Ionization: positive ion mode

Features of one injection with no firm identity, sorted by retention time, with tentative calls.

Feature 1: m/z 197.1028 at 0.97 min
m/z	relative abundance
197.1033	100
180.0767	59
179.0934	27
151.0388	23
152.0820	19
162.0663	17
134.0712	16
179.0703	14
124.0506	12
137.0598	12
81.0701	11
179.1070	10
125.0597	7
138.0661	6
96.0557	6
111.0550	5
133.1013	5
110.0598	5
Likely formula C8H12N4O2 ([M+H]+, ion C8H13N4O2+).
Peak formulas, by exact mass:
81.0701 C6H9+
96.0557 C4H6N3+
110.0598 C6H8NO+
111.0550 C5H7N2O+
124.0506 C5H6N3O+
134.0712 C7H8N3+
138.0661 C6H8N3O+
152.0820 C7H10N3O+
162.0663 C8H8N3O+
179.0934 C8H11N4O+
180.0767 C8H10N3O2+
197.1033 C8H13N4O2+ (precursor)

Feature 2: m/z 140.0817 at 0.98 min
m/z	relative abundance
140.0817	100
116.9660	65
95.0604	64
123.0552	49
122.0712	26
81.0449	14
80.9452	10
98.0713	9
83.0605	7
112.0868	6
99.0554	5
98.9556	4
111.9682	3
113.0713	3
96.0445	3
Likely formula C6H9N3O ([M+H]+, ion C6H10N3O+). Likely class: Organonitrogen compounds.
Peak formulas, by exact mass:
81.0449 C4H5N2+
83.0605 C4H7N2+
95.0604 C5H7N2+
96.0445 C5H6NO+
98.0713 C4H8N3+
99.0554 C4H7N2O+
112.0868 C5H10N3+
113.0713 C5H9N2O+
122.0712 C6H8N3+
123.0552 C6H7N2O+
140.0817 C6H10N3O+ (precursor)
Structure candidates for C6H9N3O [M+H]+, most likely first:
histidinal, NC(C=O)Cc1c[nH]cn1 43%
2-(2,3-dihydro-1,3-oxazol-2-yl)-3-iminoprop-1-en-1-amine, N=CC(=CN)C1NC=CO1 3%
none of these 54%

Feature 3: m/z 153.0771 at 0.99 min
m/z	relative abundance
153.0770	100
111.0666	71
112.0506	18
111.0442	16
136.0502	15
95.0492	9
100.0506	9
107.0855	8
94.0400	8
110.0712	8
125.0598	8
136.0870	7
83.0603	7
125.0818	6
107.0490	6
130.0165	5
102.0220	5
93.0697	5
Likely formula C6H8N4O ([M+H]+, ion C6H9N4O+).
Peak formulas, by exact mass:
83.0603 C4H7N2+
94.0400 C4H4N3+
100.0506 C3H6N3O+
110.0712 C5H8N3+
111.0666 C4H7N4+
112.0506 C4H6N3O+
125.0818 C5H9N4+
136.0502 C6H6N3O+
153.0770 C6H9N4O+ (precursor)

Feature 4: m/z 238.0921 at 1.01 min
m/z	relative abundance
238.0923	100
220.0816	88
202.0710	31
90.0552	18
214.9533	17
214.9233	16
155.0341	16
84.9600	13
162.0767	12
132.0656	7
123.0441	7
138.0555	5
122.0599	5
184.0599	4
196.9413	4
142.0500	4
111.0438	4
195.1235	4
Likely formula C8H15NO7 ([M+H]+, ion C8H16NO7+).
Peak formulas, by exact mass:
90.0552 C3H8NO2+
111.0438 C6H7O2+
122.0599 C7H8NO+
123.0441 C7H7O2+
132.0656 C5H10NO3+
138.0555 C7H8NO2+
142.0500 C6H8NO3+
155.0341 C7H7O4+
162.0767 C6H12NO4+
184.0599 C8H10NO4+
202.0710 C8H12NO5+
220.0816 C8H14NO6+
238.0923 C8H16NO7+ (precursor)
Structure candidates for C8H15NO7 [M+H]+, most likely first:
N-acetyl-glucosaminic acid, CC(=O)NC(C(=O)O)C(O)C(O)C(O)CO 7%
2-(2,3,4,5,6-pentahydroxyhexylideneamino)acetic acid, O=C(O)CN=CC(O)C(O)C(O)C(O)CO 5%
none of these 88%

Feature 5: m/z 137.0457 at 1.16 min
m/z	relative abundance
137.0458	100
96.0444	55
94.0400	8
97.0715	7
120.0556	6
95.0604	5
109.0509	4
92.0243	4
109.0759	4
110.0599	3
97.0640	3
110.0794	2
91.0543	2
Likely formula C5H4N4O ([M+H]+, ion C5H5N4O+).

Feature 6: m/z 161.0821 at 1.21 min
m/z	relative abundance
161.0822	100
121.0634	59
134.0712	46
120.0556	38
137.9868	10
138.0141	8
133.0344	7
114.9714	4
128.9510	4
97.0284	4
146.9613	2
Best ion formula, uncertain: C8H9N4+. The call may need more than this one scan.
Peak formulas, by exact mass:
120.0556 C6H6N3+
121.0634 C6H7N3+•
134.0712 C7H8N3+
161.0822 C8H9N4+ (precursor)

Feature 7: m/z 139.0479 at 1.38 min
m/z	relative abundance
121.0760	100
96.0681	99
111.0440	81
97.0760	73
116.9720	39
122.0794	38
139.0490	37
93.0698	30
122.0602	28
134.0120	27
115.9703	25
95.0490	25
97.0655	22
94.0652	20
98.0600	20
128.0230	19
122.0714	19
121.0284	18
Unknown.

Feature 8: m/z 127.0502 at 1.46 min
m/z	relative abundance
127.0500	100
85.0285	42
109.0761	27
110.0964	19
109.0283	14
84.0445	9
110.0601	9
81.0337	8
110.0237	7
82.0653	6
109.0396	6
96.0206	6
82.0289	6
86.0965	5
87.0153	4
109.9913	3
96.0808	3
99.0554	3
Likely formula C5H6N2O2 ([M+H]+, ion C5H7N2O2+).

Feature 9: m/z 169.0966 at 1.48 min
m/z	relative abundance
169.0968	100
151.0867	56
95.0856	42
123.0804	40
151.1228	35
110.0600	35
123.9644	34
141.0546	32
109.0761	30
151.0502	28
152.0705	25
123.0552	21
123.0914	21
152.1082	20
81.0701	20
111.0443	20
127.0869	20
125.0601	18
Likely formula C8H12N2O2 ([M+H]+, ion C8H13N2O2+).
Peak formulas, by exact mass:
81.0701 C6H9+
95.0856 C7H11+
109.0761 C6H9N2+
110.0600 C6H8NO+
111.0443 C6H7O2+
123.0552 C6H7N2O+
123.0914 C7H11N2+
125.0601 C7H9O2+
127.0869 C6H11N2O+
151.0867 C8H11N2O+
152.0705 C8H10NO2+
169.0968 C8H13N2O2+ (precursor)

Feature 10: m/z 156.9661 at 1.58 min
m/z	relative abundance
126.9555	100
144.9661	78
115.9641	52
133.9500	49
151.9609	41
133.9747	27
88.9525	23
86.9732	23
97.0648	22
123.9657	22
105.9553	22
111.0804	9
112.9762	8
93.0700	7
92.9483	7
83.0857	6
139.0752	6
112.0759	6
Likely inorganic or metal-containing ion.

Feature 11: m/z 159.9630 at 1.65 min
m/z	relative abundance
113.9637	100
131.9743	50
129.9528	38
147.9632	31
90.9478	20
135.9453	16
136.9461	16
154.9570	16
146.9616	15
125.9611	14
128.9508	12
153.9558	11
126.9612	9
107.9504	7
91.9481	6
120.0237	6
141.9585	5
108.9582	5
Likely inorganic or metal-containing ion.

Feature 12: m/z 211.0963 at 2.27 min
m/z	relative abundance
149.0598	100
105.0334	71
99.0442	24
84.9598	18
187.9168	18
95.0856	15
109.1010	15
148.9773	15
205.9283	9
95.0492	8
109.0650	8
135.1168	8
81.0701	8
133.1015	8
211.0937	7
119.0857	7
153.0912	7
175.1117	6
[M+H]+ of C11H14O4; a weak lead is 2-(2-Hydroxyethoxy)ethyl benzoate, O=C(OCCOCCO)c1ccccc1 or something close to it. Likely class: Benzene and substituted derivatives.
Peak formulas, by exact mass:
81.0701 C6H9+
95.0492 C6H7O+
95.0856 C7H11+
99.0442 C5H7O2+
105.0334 C7H5O+
109.0650 C7H9O+
109.1010 C8H13+
119.0857 C9H11+
133.1015 C10H13+
149.0598 C9H9O2+
153.0912 C9H13O2+
Structure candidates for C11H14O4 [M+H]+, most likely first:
2-(2-Hydroxyethoxy)ethyl benzoate, O=C(OCCOCCO)c1ccccc1 45%
none of these 55%

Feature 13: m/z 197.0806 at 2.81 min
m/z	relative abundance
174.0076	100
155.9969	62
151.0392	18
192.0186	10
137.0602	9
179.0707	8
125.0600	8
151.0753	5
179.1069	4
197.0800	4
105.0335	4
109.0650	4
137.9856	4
Likely formula C10H12O4 ([M+H]+, ion C10H13O4+). Some main peaks are unassigned, so the spectrum may be mixed.

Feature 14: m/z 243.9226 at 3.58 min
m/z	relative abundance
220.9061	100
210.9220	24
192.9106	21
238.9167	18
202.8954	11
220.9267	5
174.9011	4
Likely inorganic or metal-containing ion.

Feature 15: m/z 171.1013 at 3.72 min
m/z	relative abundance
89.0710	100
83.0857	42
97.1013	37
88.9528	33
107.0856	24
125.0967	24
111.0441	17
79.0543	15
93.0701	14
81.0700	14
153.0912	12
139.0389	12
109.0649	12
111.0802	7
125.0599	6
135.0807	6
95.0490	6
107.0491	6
Likely formula C9H14O3 ([M+H]+, ion C9H15O3+).
Peak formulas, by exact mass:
79.0543 C6H7+
81.0700 C6H9+
83.0857 C6H11+
93.0701 C7H9+
95.0490 C6H7O+
97.1013 C7H13+
107.0491 C7H7O+
107.0856 C8H11+
109.0649 C7H9O+
111.0441 C6H7O2+
111.0802 C7H11O+
125.0599 C7H9O2+
125.0967 C8H13O+
135.0807 C9H11O+
153.0912 C9H13O2+

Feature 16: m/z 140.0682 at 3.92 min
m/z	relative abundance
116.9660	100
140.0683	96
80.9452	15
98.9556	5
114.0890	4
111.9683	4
Likely inorganic or metal-containing ion.

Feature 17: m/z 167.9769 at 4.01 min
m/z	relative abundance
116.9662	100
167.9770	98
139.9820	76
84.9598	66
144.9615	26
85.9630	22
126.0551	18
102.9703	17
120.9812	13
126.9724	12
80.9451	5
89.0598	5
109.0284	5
Neutral losses: CO to 139.9820.

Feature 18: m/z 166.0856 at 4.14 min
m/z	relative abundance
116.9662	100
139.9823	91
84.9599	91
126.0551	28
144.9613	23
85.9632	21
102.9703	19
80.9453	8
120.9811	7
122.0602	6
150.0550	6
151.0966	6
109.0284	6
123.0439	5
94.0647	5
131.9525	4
Best ion formula, uncertain: C9H12NO2+. The call may need more than this one scan. Some main peaks are unassigned, so the spectrum may be mixed.

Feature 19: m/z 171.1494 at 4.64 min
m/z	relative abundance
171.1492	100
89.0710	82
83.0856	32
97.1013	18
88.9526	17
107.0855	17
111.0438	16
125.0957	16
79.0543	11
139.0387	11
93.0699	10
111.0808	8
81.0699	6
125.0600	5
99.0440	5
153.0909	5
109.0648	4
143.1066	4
Likely formula C9H18N2O ([M+H]+, ion C9H19N2O+).
Peak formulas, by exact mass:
79.0543 C6H7+
81.0699 C6H9+
83.0856 C6H11+
89.0710 C3H9N2O+
93.0699 C7H9+
97.1013 C7H13+
107.0855 C8H11+
111.0808 C7H11O+
125.0957 C8H13O+
171.1492 C9H19N2O+ (precursor)
Structure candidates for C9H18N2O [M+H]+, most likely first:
3-Cyclohexyl-1,1-dimethylurea, CN(C)C(=O)NC1CCCCC1 12%
1-Cyclohexyl-3-ethylurea, CCNC(=O)NC1CCCCC1 5%
none of these 83%

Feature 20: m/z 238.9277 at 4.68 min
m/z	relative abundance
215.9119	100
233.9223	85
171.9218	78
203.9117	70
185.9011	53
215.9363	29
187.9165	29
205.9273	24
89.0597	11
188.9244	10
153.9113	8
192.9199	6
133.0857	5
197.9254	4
Likely inorganic or metal-containing ion.

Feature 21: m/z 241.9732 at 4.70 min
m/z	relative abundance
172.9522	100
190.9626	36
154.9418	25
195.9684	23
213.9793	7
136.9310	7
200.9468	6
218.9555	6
Likely inorganic or metal-containing ion.

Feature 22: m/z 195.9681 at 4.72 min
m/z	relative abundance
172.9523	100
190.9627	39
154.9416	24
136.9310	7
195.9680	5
Likely inorganic or metal-containing ion.

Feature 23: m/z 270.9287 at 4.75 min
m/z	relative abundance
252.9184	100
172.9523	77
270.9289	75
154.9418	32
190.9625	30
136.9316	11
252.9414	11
Likely inorganic or metal-containing ion.

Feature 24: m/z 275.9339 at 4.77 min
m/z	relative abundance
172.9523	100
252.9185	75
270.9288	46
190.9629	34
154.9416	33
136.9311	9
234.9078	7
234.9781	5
Likely inorganic or metal-containing ion.

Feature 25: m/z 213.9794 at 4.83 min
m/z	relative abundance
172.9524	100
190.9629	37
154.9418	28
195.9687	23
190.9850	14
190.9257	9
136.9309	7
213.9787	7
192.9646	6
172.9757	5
Likely inorganic or metal-containing ion.
